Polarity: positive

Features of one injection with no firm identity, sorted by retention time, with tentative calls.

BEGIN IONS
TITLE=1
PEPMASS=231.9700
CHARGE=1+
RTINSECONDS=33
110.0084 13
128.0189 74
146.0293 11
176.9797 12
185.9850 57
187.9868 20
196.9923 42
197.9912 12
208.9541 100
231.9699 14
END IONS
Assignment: Reads as inorganic or metal-containing ion. A better scan would help confirm this.

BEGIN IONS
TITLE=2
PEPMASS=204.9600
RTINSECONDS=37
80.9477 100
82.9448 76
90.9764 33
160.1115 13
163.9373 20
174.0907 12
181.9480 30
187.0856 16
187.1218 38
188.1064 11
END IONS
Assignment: Reads as inorganic or metal-containing ion.

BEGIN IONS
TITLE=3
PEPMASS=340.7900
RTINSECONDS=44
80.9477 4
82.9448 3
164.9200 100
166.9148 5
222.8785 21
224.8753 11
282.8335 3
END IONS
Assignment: Reads as inorganic or metal-containing ion.

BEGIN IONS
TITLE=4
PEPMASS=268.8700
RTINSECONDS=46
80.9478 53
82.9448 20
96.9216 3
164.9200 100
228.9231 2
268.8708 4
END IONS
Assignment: Reads as inorganic or metal-containing ion.

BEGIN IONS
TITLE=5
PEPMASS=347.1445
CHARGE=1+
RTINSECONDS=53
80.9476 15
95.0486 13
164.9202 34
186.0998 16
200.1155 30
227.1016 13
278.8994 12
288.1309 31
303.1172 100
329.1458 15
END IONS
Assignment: By mass alone: 95.0486 C6H7O+.

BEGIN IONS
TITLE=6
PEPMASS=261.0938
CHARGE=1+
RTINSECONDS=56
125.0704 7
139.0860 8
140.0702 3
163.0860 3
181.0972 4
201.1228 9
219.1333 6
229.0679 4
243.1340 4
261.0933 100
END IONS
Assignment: Precursor loses CH4O to 229.0679. By mass alone: 140.0702 C7H10NO2+, 139.0860 C7H11N2O+, 125.0704 C6H9N2O+.

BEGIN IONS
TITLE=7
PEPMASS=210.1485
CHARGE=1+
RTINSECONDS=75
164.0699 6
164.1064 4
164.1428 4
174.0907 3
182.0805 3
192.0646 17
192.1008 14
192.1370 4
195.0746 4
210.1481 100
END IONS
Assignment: Likely formula C12H19NO2 ([M+H]+, ion C12H20NO2+).

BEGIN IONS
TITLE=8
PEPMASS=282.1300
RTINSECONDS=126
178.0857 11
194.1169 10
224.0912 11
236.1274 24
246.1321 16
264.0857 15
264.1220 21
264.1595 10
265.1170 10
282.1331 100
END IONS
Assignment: Tentative composition C14H20NO5+.
Annotated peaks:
178.0857: C10H12NO2+ (C4H8O3 lost)
194.1169: C11H16NO2+ (C3H4O3 lost)
224.0912: C11H14NO4+ (C3H6O lost)
236.1274: C13H18NO3+ (CH2O2 lost)
264.1220: C14H18NO4+ (H2O lost)
282.1331: precursor

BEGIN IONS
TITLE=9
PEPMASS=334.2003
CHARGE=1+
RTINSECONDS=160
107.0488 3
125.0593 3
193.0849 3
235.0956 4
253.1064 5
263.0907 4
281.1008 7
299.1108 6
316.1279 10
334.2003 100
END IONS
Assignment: By mass alone: 125.0593 C7H9O2+, 107.0488 C7H7O+.

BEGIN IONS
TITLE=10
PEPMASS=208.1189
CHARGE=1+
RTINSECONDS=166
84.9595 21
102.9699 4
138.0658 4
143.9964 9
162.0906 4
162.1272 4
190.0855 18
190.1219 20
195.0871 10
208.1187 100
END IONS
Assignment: Tentative composition C9H14N5O+. This spectrum alone may not be enough to confirm it.

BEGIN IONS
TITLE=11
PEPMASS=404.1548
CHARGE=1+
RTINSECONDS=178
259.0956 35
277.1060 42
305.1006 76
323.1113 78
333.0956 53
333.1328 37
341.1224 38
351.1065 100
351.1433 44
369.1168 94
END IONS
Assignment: Precursor loses H2O + NH3 to 369.1168. Tentative formulas, best first: C17H26NO10+ (score 0.62, explains 73%). If right, neutral C17H22O10, [M+NH4]+. Under C17H26NO10+: assigned ions: 369.1168 C17H21O9+, 351.1065 C17H19O8+, 341.1224 C16H21O8+, 333.0956 C17H17O7+, 323.1113 C16H19O7+, 305.1006 C16H17O6+, 277.1060 C15H17O5+, 259.0956 C15H15O4+.

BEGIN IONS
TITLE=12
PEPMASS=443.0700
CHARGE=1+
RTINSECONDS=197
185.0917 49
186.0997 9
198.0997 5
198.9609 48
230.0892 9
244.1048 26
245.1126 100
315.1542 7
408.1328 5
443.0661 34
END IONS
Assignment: Tentative formulas, best first: C16H24KN2O6S2+ (score 0.12, explains 84%).

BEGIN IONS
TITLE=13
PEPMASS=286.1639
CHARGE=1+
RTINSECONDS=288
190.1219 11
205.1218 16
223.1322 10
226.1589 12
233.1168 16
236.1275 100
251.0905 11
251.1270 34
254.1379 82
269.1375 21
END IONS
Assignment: Tentative composition C14H24NO5+.
Annotated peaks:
190.1219: C12H16NO+ (C2H8O4 lost)
205.1218: C13H17O2+ (CH7NO3 lost)
223.1322: C13H19O3+ (CH5NO2 lost)
233.1168: C14H17O3+ (2 H2O + NH3 lost)
236.1275: C13H18NO3+ (CH6O2 lost)
251.1270: C14H19O4+ (H2O + NH3 lost)
254.1379: C13H20NO4+ (CH4O lost)
269.1375: C14H21O5+ (NH3 lost)

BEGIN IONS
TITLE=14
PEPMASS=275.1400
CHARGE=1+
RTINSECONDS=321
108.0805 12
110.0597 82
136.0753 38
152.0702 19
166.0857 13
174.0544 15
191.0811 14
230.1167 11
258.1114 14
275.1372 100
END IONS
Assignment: By mass alone: 152.0702 C8H10NO2+, 136.0753 C8H10NO+, 110.0597 C6H8NO+, 108.0805 C7H10N+. Often a marker: 136.0753 (tyrosine immonium); isomers are possible.

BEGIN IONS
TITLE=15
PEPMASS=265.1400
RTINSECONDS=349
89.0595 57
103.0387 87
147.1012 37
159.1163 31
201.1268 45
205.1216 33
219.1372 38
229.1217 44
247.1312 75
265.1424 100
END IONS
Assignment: Tentative composition C15H21O4+.
Annotated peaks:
103.0387: C4H7O3+ (C11H14O lost)
147.1012: C7H15O3+ (C8H6O lost)
159.1163: C12H15+ (C3H6O4 lost)
201.1268: C14H17O+ (CH2O2 + H2O lost)
205.1216: C13H17O2+ (C2H4O2 lost)
219.1372: C14H19O2+ (CH2O2 lost)
229.1217: C15H17O2+ (2 H2O lost)
247.1312: C15H19O3+ (H2O lost)
265.1424: precursor

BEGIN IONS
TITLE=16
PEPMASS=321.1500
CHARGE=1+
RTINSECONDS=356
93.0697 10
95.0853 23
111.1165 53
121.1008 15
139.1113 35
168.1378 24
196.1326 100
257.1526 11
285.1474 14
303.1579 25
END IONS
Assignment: By mass alone: 139.1113 C9H15O+, 111.1165 C8H15+, 95.0853 C7H11+, 93.0697 C7H9+.

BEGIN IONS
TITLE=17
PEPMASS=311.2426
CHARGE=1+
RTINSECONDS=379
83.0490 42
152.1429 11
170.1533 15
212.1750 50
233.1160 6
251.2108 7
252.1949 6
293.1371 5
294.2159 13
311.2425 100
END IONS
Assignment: Likely formula C16H30N4O2 ([M+H]+, ion C16H31N4O2+).
Annotated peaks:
83.0490: C5H7O+
152.1429: C10H18N+ (C6H13N3O2 lost)
170.1533: C10H20NO+ (C6H11N3O lost)
212.1750: C11H22N3O+ (C5H9NO lost)
251.2108: C15H27N2O+ (CH4N2O lost)
252.1949: C15H26NO2+ (CH5N3 lost)
294.2159: C16H28N3O2+ (NH3 lost)
311.2425: precursor

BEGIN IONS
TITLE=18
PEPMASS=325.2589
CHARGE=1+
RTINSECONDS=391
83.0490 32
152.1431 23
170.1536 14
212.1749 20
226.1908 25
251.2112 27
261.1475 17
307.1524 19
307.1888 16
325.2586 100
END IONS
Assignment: Tentative composition C17H33N4O2+.
Annotated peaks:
83.0490: C5H7O+
152.1431: C10H18N+ (C7H15N3O2 lost)
170.1536: C10H20NO+ (C7H13N3O lost)
212.1749: C11H22N3O+ (C6H11NO lost)
226.1908: C12H24N3O+ (C5H9NO lost)
251.2112: C15H27N2O+ (C2H6N2O lost)
325.2586: precursor

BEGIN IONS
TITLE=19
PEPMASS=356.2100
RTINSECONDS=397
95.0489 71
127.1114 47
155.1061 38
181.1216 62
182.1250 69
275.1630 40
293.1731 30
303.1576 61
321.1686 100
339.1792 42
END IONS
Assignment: By mass alone: 155.1061 C9H15O2+, 127.1114 C8H15O+, 95.0489 C6H7O+.

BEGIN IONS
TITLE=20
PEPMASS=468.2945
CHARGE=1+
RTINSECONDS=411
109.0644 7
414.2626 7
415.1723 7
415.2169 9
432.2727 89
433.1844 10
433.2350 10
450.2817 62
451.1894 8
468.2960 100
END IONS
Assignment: Likely formula C25H41NO7 ([M+H]+, ion C25H42NO7+).

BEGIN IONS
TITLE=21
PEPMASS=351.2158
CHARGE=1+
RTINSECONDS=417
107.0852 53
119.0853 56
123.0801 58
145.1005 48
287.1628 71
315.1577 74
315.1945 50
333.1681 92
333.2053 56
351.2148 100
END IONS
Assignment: Composition C20H31O5+; not identified further.
Annotated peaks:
107.0852: C8H11+
119.0853: C9H11+
123.0801: C8H11O+
287.1628: C18H23O3+ (C2H8O2 lost)
315.1945: C20H27O3+ (2 H2O lost)
333.2053: C20H29O4+ (H2O lost)
351.2148: precursor

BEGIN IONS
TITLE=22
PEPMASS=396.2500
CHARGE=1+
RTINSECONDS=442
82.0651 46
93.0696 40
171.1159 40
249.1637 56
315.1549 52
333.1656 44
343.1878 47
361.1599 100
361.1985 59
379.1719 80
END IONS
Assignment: By mass alone: 171.1159 C13H15+, 93.0696 C7H9+, 82.0651 C5H8N+.

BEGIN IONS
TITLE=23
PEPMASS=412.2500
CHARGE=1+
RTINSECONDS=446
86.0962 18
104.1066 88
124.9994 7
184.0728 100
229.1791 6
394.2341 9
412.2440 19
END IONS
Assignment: Tentative formulas, best first: C22H38NO4S+ (score 0.66, explains 78%). If right, neutral C22H37NO4S, [M+H]+. Under C22H38NO4S+: fragment formulas: 229.1791 C13H25O3+, 104.1066 C5H14NO+, 86.0962 C5H12N+.

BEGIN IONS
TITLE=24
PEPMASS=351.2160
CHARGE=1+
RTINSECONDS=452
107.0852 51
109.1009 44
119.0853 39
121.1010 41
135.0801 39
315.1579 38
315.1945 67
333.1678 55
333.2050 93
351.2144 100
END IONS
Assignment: Likely formula C20H30O5 ([M+H]+, ion C20H31O5+).
Annotated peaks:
107.0852: C8H11+
109.1009: C8H13+
119.0853: C9H11+
135.0801: C9H11O+
315.1945: C20H27O3+ (2 H2O lost)
333.2050: C20H29O4+ (H2O lost)
351.2144: precursor

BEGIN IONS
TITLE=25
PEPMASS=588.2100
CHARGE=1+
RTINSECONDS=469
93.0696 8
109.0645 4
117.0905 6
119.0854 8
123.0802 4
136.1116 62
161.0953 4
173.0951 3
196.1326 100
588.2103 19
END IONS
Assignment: By mass alone: 136.1116 C9H14N+, 119.0854 C9H11+, 117.0905 C6H13O2+, 93.0696 C7H9+. Tentative formulas, best first: C22H38NO17+ (score 0.41, explains 97%).

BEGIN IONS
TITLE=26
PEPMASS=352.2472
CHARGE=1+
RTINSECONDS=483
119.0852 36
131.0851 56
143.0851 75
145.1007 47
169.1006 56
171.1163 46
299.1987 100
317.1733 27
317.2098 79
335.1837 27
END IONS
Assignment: Precursor loses H2O + NH3 to 317.2098. Tentative formulas, best first: C20H34NO4+ (score 0.65, explains 75%). Under C20H34NO4+: peaks explained: 317.2098 C20H29O3+, 299.1987 C20H27O2+, 171.1163 C13H15+, 169.1006 C13H13+, 143.0851 C11H11+, 131.0851 C10H11+, 119.0852 C9H11+. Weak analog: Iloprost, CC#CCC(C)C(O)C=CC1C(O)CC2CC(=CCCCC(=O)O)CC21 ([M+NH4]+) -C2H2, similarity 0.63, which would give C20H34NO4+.

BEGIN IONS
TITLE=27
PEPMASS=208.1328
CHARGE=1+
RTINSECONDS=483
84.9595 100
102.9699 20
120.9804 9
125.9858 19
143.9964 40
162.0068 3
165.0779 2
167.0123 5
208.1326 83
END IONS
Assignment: Tentative composition C12H18NO2+. This spectrum alone may not be enough to confirm it. Much of the strong signal is not assigned to this ion.

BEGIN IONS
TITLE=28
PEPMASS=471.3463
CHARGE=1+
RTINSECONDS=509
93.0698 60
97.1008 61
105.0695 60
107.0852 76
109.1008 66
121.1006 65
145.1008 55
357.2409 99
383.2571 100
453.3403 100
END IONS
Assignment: Likely formula C30H46O4 ([M+H]+, ion C30H47O4+).
Annotated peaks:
93.0698: C7H9+
97.1008: C7H13+
105.0695: C8H9+
107.0852: C8H11+
109.1008: C8H13+
357.2409: C23H33O3+ (C7H14O lost)
383.2571: C25H35O3+ (C5H12O lost)

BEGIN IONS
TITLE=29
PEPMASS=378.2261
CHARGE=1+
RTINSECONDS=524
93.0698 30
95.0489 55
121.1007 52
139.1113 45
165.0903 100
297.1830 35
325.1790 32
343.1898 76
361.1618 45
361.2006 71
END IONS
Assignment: Precursor loses H2O + NH3 to 343.1898. Tentative formulas, best first: C21H32NO5+ (score 0.88, explains 82%). If right, neutral C21H28O5, [M+NH4]+. Under C21H32NO5+: fragments: 361.2006 C21H29O5+, 343.1898 C21H27O4+, 325.1790 C21H25O3+, 165.0903 C10H13O2+, 139.1113 C9H15O+, 95.0489 C6H7O+, 93.0698 C7H9+.

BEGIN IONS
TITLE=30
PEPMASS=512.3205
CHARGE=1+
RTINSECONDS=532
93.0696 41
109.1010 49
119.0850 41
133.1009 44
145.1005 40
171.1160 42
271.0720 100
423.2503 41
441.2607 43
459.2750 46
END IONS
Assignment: Likely formula C27H42O8 ([M+NH4]+, ion C27H46NO8+).
Annotated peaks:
93.0696: C7H9+
109.1010: C8H13+
119.0850: C9H11+
171.1160: C13H15+
423.2503: C27H35O4+ (H11NO4 lost)
